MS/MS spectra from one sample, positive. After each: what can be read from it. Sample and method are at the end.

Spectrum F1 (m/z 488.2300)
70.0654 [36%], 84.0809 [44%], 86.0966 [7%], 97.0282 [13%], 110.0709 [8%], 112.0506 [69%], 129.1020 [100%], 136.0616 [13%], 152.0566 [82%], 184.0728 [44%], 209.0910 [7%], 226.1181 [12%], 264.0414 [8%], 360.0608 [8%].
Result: Low-mass fragments fit 136.0616 C5H6N5+, 129.1020 C6H13N2O+, 112.0506 C4H6N3O+, 110.0709 C5H8N3+, 97.0282 C5H5O2+, 86.0966 C5H12N+, 84.0809 C5H10N+, 70.0654 C4H8N+. Formula: undetermined. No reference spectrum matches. Retention time: 28 s.

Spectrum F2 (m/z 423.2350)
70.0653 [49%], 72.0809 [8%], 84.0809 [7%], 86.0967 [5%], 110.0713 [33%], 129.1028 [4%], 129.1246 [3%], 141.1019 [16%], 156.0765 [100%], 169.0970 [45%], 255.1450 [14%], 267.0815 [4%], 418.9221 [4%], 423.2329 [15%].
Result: C19H31N6O5+; most likely C19H30N6O5 as [M+H]+. No structure assigned. Likely class: Polypeptides. Estimated probability 0.87. Retention time: 126 s.
Ranked candidates for C19H30N6O5 [M+H]+: 0.13 CC(NC(=O)C1CCCN1)C(=O)NC(C(=O)NC(Cc1cnc[nH]1)C(=O)O)C(C)C (in silico); 0.08 CC(N)C(=O)N1CCCC1C(=O)NC(C(=O)NC(Cc1cnc[nH]1)C(=O)O)C(C)C (in silico); 0.79 something else
Peak formulas, by exact mass: 423.2329: C19H31N6O5+ precursor; 255.1450: C11H19N4O3+ (loss of C8H12N2O2); 169.0970: C8H13N2O2+; 156.0765: C6H10N3O2+; 141.1019: C7H13N2O+; 110.0713: C5H8N3+; 86.0967: C5H12N+; 84.0809: C5H10N+; 72.0809: C4H10N+; 70.0653: C4H8N+

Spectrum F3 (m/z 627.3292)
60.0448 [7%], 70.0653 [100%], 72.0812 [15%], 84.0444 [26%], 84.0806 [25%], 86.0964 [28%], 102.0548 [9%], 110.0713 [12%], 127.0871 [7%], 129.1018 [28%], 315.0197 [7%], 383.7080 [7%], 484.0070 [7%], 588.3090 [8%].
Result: Low-mass fragments fit 129.1018 C6H13N2O+, 110.0713 C5H8N3+, 102.0548 C4H8NO2+, 86.0964 C5H12N+, 84.0806 C5H10N+, 84.0444 C4H6NO+, 72.0812 C4H10N+, 70.0653 C4H8N+, 60.0448 C2H6NO+. Candidate ion formulas, none certain: C31H51N2O9S+ 0.13. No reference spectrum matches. Retention time: 168 s.

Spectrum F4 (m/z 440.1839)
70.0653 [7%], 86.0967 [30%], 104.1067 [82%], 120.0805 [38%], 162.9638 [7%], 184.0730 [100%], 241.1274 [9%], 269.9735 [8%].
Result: Low-mass fragments fit 120.0805 C8H10N+, 104.1067 C5H14NO+, 86.0967 C5H12N+, 70.0653 C4H8N+. Formula: undetermined. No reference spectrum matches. Retention time: 210 s.

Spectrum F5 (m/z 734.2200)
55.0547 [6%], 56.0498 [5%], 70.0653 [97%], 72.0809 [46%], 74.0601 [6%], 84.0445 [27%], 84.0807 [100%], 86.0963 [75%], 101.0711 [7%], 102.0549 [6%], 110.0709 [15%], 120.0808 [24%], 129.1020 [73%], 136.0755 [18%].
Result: Low-mass fragments fit 136.0755 C8H10NO+, 129.1020 C6H13N2O+, 120.0808 C8H10N+, 110.0709 C5H8N3+, 102.0549 C4H8NO2+, 101.0711 C4H9N2O+, 86.0963 C5H12N+, 84.0807 C5H10N+, 84.0445 C4H6NO+, 74.0601 C3H8NO+, 72.0809 C4H10N+, 70.0653 C4H8N+, 55.0547 C4H7+. Formula: undetermined. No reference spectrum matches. Retention time: 215 s.

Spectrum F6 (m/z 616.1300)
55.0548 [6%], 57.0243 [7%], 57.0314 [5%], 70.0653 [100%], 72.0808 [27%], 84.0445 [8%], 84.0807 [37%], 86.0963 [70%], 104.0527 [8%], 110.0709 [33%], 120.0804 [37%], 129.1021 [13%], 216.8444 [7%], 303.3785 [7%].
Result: Low-mass fragments fit 129.1021 C6H13N2O+, 120.0804 C8H10N+, 110.0709 C5H8N3+, 86.0963 C5H12N+, 84.0807 C5H10N+, 84.0445 C4H6NO+, 72.0808 C4H10N+, 70.0653 C4H8N+. Formula: undetermined. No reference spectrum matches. Retention time: 222 s.

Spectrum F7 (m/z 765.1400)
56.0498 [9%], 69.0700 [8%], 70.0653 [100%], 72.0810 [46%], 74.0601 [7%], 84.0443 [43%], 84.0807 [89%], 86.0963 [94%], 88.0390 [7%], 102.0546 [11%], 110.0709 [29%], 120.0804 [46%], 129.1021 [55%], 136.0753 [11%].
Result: Low-mass fragments fit 136.0753 C8H10NO+, 129.1021 C6H13N2O+, 120.0804 C8H10N+, 110.0709 C5H8N3+, 102.0546 C4H8NO2+, 88.0390 C3H6NO2+, 86.0963 C5H12N+, 84.0807 C5H10N+, 84.0443 C4H6NO+, 74.0601 C3H8NO+, 72.0810 C4H10N+, 70.0653 C4H8N+, 69.0700 C5H9+, 56.0498 C3H6N+. Formula: undetermined. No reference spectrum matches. Retention time: 227 s.

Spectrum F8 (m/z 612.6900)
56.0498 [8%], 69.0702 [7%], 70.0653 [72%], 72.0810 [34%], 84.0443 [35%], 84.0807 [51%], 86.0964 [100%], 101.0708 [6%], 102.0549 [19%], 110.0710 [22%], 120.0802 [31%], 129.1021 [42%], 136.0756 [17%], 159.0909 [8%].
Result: Low-mass fragments fit 159.0909 C10H11N2+, 136.0756 C8H10NO+, 129.1021 C6H13N2O+, 120.0802 C8H10N+, 110.0710 C5H8N3+, 102.0549 C4H8NO2+, 101.0708 C4H9N2O+, 86.0964 C5H12N+, 84.0807 C5H10N+, 84.0443 C4H6NO+, 72.0810 C4H10N+, 70.0653 C4H8N+, 69.0702 C5H9+, 56.0498 C3H6N+. Formula: undetermined. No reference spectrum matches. Retention time: 232 s.

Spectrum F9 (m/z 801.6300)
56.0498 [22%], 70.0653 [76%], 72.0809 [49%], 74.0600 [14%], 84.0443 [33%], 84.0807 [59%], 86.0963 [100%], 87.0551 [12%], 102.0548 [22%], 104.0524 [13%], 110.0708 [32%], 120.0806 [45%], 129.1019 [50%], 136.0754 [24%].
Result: Low-mass fragments fit 136.0754 C8H10NO+, 129.1019 C6H13N2O+, 120.0806 C8H10N+, 110.0708 C5H8N3+, 102.0548 C4H8NO2+, 87.0551 C3H7N2O+, 86.0963 C5H12N+, 84.0807 C5H10N+, 84.0443 C4H6NO+, 74.0600 C3H8NO+, 72.0809 C4H10N+, 70.0653 C4H8N+, 56.0498 C3H6N+. Formula: undetermined. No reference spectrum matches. Retention time: 243 s.

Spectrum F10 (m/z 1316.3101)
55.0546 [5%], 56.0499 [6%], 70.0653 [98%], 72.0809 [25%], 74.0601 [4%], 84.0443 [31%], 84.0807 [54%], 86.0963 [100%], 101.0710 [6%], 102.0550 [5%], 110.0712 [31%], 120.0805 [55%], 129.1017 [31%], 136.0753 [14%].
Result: Low-mass fragments fit 136.0753 C8H10NO+, 129.1017 C6H13N2O+, 120.0805 C8H10N+, 110.0712 C5H8N3+, 101.0710 C4H9N2O+, 86.0963 C5H12N+, 84.0807 C5H10N+, 84.0443 C4H6NO+, 72.0809 C4H10N+, 70.0653 C4H8N+, 56.0499 C3H6N+. Formula: undetermined. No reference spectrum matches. Retention time: 278 s.

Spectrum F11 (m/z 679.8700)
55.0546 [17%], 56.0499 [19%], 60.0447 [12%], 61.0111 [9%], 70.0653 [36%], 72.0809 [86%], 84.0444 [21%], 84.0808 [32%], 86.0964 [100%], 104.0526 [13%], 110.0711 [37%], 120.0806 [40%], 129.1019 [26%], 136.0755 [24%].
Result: Low-mass fragments fit 136.0755 C8H10NO+, 129.1019 C6H13N2O+, 120.0806 C8H10N+, 110.0711 C5H8N3+, 86.0964 C5H12N+, 84.0808 C5H10N+, 84.0444 C4H6NO+, 72.0809 C4H10N+, 70.0653 C4H8N+, 60.0447 C2H6NO+, 56.0499 C3H6N+, 55.0546 C4H7+. Formula: undetermined. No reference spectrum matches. Retention time: 289 s.

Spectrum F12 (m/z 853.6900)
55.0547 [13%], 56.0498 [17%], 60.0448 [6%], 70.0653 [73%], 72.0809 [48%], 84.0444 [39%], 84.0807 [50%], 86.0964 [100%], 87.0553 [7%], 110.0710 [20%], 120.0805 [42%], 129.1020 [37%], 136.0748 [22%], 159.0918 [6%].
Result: Low-mass fragments fit 159.0918 C10H11N2+, 129.1020 C6H13N2O+, 120.0805 C8H10N+, 110.0710 C5H8N3+, 87.0553 C3H7N2O+, 86.0964 C5H12N+, 84.0807 C5H10N+, 84.0444 C4H6NO+, 72.0809 C4H10N+, 70.0653 C4H8N+, 60.0448 C2H6NO+, 56.0498 C3H6N+, 55.0547 C4H7+. Formula: undetermined. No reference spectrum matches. Retention time: 309 s.

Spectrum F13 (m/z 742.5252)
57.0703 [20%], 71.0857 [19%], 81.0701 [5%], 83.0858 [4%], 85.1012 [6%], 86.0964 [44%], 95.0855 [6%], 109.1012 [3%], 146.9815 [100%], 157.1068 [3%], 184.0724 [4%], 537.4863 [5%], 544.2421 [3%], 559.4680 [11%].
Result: Low-mass fragments fit 95.0855 C7H11+, 86.0964 C5H12N+, 85.1012 C6H13+, 71.0857 C5H11+, 57.0703 C4H9+. Formula: undetermined. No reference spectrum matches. Retention time: 473 s.

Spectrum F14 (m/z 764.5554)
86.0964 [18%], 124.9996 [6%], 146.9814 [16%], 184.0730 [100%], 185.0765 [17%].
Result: Likely the lipid PC O-36:6 (C44H78NO7P, [M+H]+). Estimated probability 0.87. Retention time: 530 s.
Peak formulas, by exact mass: 184.0730: C5H15NO4P+; 124.9996: C2H6O4P+; 86.0964: C5H12N+

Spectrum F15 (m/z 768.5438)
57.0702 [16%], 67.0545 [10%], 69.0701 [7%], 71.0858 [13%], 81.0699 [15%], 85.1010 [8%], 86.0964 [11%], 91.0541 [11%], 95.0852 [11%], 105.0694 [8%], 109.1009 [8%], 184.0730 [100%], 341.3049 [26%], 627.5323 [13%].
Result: Low-mass fragments fit 109.1009 C8H13+, 105.0694 C8H9+, 95.0852 C7H11+, 91.0541 C7H7+, 86.0964 C5H12N+, 85.1010 C6H13+, 81.0699 C6H9+, 71.0858 C5H11+, 69.0701 C5H9+, 67.0545 C5H7+, 57.0702 C4H9+. Formula: undetermined. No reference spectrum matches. Retention time: 551 s.

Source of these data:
Species: Mus musculus
Mass spectrometer: Q Exactive
Preparation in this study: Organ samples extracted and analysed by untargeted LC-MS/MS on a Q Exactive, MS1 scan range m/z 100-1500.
Sample: material: thymus; sex: female
Dataset: ABX 3D Mouse Plates 22-28
Keywords: 3DMouse
Repository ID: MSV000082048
